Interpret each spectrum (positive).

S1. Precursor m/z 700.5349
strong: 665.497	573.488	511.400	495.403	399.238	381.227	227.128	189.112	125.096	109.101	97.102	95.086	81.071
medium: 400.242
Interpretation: Ion formula probably C39H74NO9+. Eluted at 384 s.
Fragment ions: 81.071 = C6H9+; 95.086 = C7H11+; 97.102 = C7H13+; 109.101 = C8H13+; 125.096 = C8H13O+; 189.112 = C9H17O4+; 227.128 = C12H19O4+; 381.227 = C21H33O6+; 399.238 = C21H35O7+; 495.403 = C30H55O5+; 511.400 = C30H55O6+; 573.488 = C37H65O4+

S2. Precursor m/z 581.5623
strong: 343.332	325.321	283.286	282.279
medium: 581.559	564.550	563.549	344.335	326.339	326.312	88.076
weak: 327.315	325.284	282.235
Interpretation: [M+H]+ of C36H72N2O3; a weak lead is CCCCCCCCCCCCCCCC(=O)NCCN(CCO)C(=O)CCCCCCCCCCCCCCC or something close to it. Likely class: Fatty Acyls. Eluted at 386 s.
Structure candidates for C36H72N2O3 [M+H]+, most likely first: CCCCCCCCCCCCCCCC(=O)NCCN(CCO)C(=O)CCCCCCCCCCCCCCC, p=58%; not listed, p=42%
Fragment ions: 88.076 = C4H10NO+; 282.279 = C18H36NO+; 325.321 = C20H41N2O+; 343.332 = C20H43N2O2+; 581.559 = C36H73N2O3+ (precursor)

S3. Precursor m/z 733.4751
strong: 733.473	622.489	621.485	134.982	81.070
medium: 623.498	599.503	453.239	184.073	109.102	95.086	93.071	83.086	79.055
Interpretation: [M+Na]+ of C40H71O8P; a weak lead is CCCCCC=CCC=CCCCCCCCC(=O)OCC(COP(=O)(O)OC)OC(=O)CCCCCCCC=CCC=CCCCCC or something close to it. A better scan would help confirm this. Eluted at 392 s.
Structure candidates for C40H71O8P [M+Na]+, most likely first: CCCCCC=CCC=CCCCCCCCC(=O)OCC(COP(=O)(O)OC)OC(=O)CCCCCCCC=CCC=CCCCCC, p=53%; CCC=CCC=CCC=CCCCCCCCCCC(=O)OC(COC(=O)CCCCCCCC=CCCCCCC)COP(=O)(O)OC, p=3%; not listed, p=44%
Fragment ions: 79.055 = C6H7+; 81.070 = C6H9+; 83.086 = C6H11+; 95.086 = C7H11+; 109.102 = C8H13+; 134.982 = CH5NaO4P+; 184.073 = C9H12O4+•; 453.239 = C22H39NaO6P+; 733.473 = C40H71NaO8P+ (precursor)

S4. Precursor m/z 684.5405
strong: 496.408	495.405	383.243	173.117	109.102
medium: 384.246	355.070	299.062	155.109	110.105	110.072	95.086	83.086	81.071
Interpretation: Ion formula probably C39H74NO8+. Eluted at 401 s.
Fragment ions: 81.071 = C6H9+; 83.086 = C6H11+; 95.086 = C7H11+; 109.102 = C8H13+; 173.117 = C9H17O3+; 383.243 = C21H35O6+; 495.405 = C30H55O5+

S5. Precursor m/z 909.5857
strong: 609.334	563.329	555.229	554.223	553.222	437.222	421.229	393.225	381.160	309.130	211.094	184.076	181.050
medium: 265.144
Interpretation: Unassigned. Eluted at 414 s.

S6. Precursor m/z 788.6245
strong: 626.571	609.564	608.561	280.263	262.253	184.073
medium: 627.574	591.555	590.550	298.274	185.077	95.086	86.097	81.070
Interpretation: Precursor loses C6H10O5 to 626.571, C6H12O6 to 608.561. Small ions: 95.086 C7H11+, 86.097 C5H12N+, 81.070 C6H9+. Eluted at 432 s.

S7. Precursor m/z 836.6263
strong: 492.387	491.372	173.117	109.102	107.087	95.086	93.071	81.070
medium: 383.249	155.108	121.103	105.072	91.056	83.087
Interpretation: Small ions: 109.102 C8H13+, 95.086 C7H11+, 81.070 C6H9+. Eluted at 442 s.

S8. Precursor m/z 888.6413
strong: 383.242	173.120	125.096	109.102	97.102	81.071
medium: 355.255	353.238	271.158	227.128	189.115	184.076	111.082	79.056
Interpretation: Ion formula probably C48H90NO13+. Eluted at 443 s.
Fragment ions: 97.102 = C7H13+; 109.102 = C8H13+; 125.096 = C8H13O+; 173.120 = C12H15N+•; 184.076 = C12H10NO+; 189.115 = C12H15NO+•; 227.128 = C12H19O4+; 271.158 = C17H21NO2+•; 383.242 = C21H35O6+

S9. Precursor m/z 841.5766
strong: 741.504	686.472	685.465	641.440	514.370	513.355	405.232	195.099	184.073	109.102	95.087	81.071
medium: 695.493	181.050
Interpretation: Small ions: 109.102 C8H13+, 81.071 C6H9+. Eluted at 447 s.

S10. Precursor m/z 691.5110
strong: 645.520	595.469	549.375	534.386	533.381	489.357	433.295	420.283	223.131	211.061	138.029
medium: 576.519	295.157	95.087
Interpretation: Ion formula probably C37H73NO8P+. What was isolated is the M+1 isotope of that ion. Eluted at 459 s.

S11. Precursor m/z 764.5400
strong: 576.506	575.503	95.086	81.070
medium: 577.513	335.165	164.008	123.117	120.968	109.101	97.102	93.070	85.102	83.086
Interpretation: C40H79NO10P+; most likely C40H75O10P as [M+NH4]+. No structure assigned. Likely class: Glycerophospholipids. Eluted at 460 s.
Fragment ions: 81.070 = C6H9+; 83.086 = C6H11+; 85.102 = C6H13+; 93.070 = C7H9+; 95.086 = C7H11+; 97.102 = C7H13+; 109.101 = C8H13+; 123.117 = C9H15+; 335.165 = C22H23O3+; 575.503 = C37H67O4+

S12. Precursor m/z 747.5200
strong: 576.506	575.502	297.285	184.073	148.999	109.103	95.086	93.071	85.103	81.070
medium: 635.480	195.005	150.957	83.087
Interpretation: Small ions: 95.086 C7H11+, 81.070 C6H9+. Eluted at 460 s.

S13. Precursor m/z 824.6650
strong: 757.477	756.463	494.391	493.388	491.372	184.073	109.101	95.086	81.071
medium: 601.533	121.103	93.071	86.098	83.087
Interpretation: Small ions: 109.101 C8H13+, 95.086 C7H11+, 81.071 C6H9+. Eluted at 461 s.

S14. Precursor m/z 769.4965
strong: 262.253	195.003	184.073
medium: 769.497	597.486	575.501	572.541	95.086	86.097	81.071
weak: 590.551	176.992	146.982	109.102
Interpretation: Small ions: 95.086 C7H11+, 86.097 C5H12N+, 81.071 C6H9+. Eluted at 462 s.

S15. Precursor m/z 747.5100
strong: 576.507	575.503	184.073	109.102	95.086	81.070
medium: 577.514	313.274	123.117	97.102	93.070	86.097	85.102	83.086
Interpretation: Small ions: 123.117 C9H15+, 109.102 C8H13+, 97.102 C7H13+, 95.086 C7H11+, 93.070 C7H9+, 86.097 C5H12N+, 85.102 C6H13+, 83.086 C6H11+, 81.070 C6H9+. Eluted at 467 s.

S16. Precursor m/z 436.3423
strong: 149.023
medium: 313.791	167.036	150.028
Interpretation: C26H46NO4+; most likely C26H42O4 as [M+NH4]+. No structure assigned. Likely class: Benzene and substituted derivatives. Eluted at 495 s.
Structure candidates for C26H42O4 [M+NH4]+, most likely first: Dinonyl phthalate, CCCCCCCCCOC(=O)c1ccccc1C(=O)OCCCCCCCCC, p=10%; dinonan-2-yl benzene-1,3-dicarboxylate, CCCCCCCC(C)OC(=O)c1cccc(C(=O)OC(C)CCCCCCC)c1, p=3%; Di(2,6-dimethyl-4-heptyl) phthalate, CC(C)CC(CC(C)C)OC(=O)c1ccccc1C(=O)OC(CC(C)C)CC(C)C, p=3%; not listed, p=84%
Fragment ions: 149.023 = C8H5O3+

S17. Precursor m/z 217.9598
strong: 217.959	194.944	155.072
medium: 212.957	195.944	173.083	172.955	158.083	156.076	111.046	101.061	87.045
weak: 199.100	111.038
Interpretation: Likely inorganic or metal-containing ion. Eluted at 518 s.

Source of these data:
Organism: Zea mays
Instrument: Q-Exactive
Method: Q-Exactive LC-MS/MS
Health: infected
Data set: 3D-Maize I
MassIVE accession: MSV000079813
